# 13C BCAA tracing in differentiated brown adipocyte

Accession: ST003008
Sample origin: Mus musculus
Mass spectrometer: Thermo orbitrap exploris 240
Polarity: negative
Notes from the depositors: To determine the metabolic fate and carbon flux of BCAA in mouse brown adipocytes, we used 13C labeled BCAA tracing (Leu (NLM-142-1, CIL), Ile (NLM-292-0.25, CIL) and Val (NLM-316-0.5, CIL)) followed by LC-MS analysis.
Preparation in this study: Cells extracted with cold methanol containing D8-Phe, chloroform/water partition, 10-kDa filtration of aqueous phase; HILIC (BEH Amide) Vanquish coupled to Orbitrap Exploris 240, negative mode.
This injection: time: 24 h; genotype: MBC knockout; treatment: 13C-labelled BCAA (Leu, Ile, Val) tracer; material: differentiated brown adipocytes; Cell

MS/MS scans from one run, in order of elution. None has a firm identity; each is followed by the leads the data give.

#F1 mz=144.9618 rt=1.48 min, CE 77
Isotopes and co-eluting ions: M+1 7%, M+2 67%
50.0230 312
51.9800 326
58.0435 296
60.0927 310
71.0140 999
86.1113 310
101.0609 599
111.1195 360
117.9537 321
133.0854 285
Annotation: Composition C6H3Cl2-; not identified further. May be an in-source fragment. Some main peaks are unassigned, so the spectrum may be mixed.

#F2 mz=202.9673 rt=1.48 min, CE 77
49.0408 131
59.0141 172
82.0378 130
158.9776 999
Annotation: Ion C8H5Cl2O2-, likely [M-H]- of C8H6Cl2O2; structure open. A better scan would help confirm this. Confidence 0.92. The spectrum may be mixed.
Peaks:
m/z 158.9776 C7H5Cl2- (CO2 lost)
m/z 59.0141 C2H3O2-

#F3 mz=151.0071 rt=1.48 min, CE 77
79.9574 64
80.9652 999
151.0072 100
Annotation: Likely 3-oxobutane-1-sulfonic acid, CC(=O)CCS(=O)(=O)O (C4H8O4S, [M-H]-). Confidence 0.76.
Peaks:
m/z 151.0072 C4H7O4S- (precursor)
m/z 80.9652 HO3S- (C4H6O lost)
Candidates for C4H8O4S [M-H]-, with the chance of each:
3-oxobutane-1-sulfonic acid, CC(=O)CCS(=O)(=O)O (76%)
other (24%)

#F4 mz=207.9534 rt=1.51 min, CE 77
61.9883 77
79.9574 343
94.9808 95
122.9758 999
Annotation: Likely inorganic or metal-containing ion. Confidence 0.80.

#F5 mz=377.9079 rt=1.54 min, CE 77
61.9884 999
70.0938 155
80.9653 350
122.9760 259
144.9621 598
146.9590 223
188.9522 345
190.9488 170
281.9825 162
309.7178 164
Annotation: Likely inorganic or metal-containing ion. Confidence 0.80.

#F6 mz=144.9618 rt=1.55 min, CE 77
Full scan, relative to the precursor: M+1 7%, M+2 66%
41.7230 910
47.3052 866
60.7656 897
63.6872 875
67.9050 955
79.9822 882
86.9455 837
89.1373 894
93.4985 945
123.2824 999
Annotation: Composition C6H3Cl2-; not identified further. May be an in-source fragment. Some main peaks are unassigned, so the spectrum may be mixed.

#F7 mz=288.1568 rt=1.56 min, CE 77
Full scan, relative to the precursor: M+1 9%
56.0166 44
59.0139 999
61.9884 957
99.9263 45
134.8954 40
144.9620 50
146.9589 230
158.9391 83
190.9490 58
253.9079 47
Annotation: Small ions: 59.0139 C2H3O2-. Formula candidates: C12H22N3O5- (33% of fragment height).

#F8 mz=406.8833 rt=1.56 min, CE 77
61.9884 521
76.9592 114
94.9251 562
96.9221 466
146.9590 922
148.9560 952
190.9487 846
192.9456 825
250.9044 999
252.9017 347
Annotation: Likely inorganic or metal-containing ion. Confidence 0.80.

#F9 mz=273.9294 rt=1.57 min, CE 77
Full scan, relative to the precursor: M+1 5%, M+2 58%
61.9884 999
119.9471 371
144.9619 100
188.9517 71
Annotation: Likely inorganic or metal-containing ion. Confidence 0.80.

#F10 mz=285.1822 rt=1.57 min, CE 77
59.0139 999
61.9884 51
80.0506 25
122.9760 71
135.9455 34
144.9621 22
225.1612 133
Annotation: Best ion formula, uncertain: C14H25N2O4-. Confidence 0.68. The spectrum may be mixed.
Peaks:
m/z 225.1612 C12H21N2O2- (C2H4O2 lost)
m/z 59.0139 C2H3O2-

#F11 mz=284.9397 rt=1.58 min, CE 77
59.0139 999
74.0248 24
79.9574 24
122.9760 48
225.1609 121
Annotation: Likely inorganic or metal-containing ion. A better scan would help confirm this. Confidence 0.78.

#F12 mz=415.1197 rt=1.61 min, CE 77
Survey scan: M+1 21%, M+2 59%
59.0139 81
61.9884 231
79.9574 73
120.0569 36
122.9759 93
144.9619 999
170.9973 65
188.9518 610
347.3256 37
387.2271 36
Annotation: Formula candidates: C19H25Cl2N2O4- (66% of fragment height). Assuming C19H25Cl2N2O4-: main product ions: 188.9518 C7H3Cl2O2-, 170.9973 C6H4ClN2O2-, 144.9619 C6H3Cl2-, 59.0139 C2H3O2-.

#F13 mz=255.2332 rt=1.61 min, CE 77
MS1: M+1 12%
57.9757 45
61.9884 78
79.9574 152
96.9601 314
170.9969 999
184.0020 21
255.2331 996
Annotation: Best ion formula, uncertain: C16H31O2-. Some main peaks are unassigned, so the spectrum may be mixed.

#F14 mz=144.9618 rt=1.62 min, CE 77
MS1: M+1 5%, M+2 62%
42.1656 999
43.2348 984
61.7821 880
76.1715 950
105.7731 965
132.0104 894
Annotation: Best ion formula, uncertain: C6H3Cl2-. May be an in-source fragment. Some main peaks are unassigned, so the spectrum may be mixed.

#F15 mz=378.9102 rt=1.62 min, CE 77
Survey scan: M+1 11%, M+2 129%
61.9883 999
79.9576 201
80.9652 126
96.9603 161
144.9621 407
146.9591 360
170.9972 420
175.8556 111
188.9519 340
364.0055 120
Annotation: Likely inorganic or metal-containing ion. Confidence 0.80.

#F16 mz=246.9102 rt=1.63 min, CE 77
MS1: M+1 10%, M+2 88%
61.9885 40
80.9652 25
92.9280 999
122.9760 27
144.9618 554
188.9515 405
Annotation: Likely inorganic or metal-containing ion. Confidence 0.80.

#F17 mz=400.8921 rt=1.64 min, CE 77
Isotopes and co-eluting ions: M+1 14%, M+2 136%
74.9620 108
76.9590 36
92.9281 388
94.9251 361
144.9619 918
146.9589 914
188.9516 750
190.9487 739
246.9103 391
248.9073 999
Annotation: Likely inorganic or metal-containing ion. Confidence 0.80.

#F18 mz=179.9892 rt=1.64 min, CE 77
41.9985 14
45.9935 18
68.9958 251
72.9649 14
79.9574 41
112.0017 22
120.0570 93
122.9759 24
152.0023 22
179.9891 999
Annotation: Ion C3F6NO-, likely [M-H]- of C3HF6NO; structure open. A better scan would help confirm this. Confidence 0.74.
Peaks:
m/z 179.9891 C3F6NO- (precursor)
m/z 68.9958 CF3-
m/z 41.9985 CNO-
Candidates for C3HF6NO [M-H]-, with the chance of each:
N-(1,1,1,3,3,3-hexafluoropropan-2-ylidene)hydroxylamine, ON=C(C(F)(F)F)C(F)(F)F (21%)
2,2,2-trifluoro-N-(trifluoromethyl)acetamide, O=C(NC(F)(F)F)C(F)(F)F (20%)
other (59%)

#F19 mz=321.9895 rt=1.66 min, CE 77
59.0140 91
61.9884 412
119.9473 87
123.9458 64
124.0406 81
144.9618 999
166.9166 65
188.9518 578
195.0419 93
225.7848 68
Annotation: Likely inorganic or metal-containing ion. A better scan would help confirm this. Confidence 0.78.

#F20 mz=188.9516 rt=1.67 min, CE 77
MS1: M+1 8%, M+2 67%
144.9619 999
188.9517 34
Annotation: Ion C7H3Cl2O2-, likely [M-H]- of C7H4Cl2O2; structure open. A better scan would help confirm this. Confidence 0.92.
Peaks:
m/z 188.9517 C7H3Cl2O2- (precursor)
m/z 144.9619 C6H3Cl2- (CO2 lost)
Candidates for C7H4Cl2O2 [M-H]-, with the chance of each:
2,4-Dichlorobenzoic acid, O=C(O)c1ccc(Cl)cc1Cl (37%)
3,4-dichlorobenzoic acid, O=C(O)c1ccc(Cl)c(Cl)c1 (13%)
2,5-dichlorobenzoic acid, O=C(O)c1cc(Cl)ccc1Cl (11%)
other (39%)

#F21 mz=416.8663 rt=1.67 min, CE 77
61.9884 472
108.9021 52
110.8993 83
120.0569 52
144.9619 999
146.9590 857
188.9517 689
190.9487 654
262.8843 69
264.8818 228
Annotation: Likely inorganic or metal-containing ion. Confidence 0.80. The spectrum may be mixed.

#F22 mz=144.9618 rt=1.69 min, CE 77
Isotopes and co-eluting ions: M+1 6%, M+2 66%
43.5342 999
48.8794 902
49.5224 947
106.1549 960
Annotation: Composition C6H3Cl2-; not identified further. May be an in-source fragment. Some main peaks are unassigned, so the spectrum may be mixed.

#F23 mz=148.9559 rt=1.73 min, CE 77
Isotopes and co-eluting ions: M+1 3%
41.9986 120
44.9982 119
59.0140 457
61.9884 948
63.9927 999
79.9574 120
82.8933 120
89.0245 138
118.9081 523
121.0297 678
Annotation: No confident match or formula.

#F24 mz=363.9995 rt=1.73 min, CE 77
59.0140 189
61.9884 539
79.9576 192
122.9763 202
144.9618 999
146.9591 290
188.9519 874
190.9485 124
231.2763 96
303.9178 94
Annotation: Likely inorganic or metal-containing ion. Confidence 0.80.

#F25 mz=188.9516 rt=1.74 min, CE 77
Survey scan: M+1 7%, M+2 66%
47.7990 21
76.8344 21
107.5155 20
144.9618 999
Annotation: Ion C7H3Cl2O2-, likely [M-H]- of C7H4Cl2O2; structure open. Confidence 0.99.
Peaks:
m/z 144.9618 C6H3Cl2- (CO2 lost)
Candidates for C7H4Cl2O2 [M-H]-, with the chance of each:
2,4-Dichlorobenzoic acid, O=C(O)c1ccc(Cl)cc1Cl (41%)
2,5-dichlorobenzoic acid, O=C(O)c1cc(Cl)ccc1Cl (13%)
3,4-dichlorobenzoic acid, O=C(O)c1ccc(Cl)c(Cl)c1 (12%)
other (34%)

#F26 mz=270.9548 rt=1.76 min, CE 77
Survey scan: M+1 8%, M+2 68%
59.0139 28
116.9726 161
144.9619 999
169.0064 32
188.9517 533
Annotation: Likely inorganic or metal-containing ion. Confidence 0.80.

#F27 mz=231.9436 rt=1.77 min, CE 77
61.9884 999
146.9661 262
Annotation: Likely inorganic or metal-containing ion. Confidence 0.80.

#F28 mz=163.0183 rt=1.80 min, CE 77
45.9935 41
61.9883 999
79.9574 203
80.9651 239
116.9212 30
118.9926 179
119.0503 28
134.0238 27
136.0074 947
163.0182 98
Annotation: Losses from the precursor: HCN to 136.0074. The spectrum may be mixed.

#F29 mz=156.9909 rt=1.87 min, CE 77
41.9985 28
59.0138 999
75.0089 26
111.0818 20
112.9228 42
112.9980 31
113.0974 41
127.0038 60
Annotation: Losses from the precursor: H3PO4 to 59.0138. Small ions: 59.0138 C2H3O2-. The spectrum may be mixed.

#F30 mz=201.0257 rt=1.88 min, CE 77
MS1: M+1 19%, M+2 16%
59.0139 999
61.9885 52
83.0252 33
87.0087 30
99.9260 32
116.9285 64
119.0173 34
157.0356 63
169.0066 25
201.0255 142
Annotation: No confident match or formula.
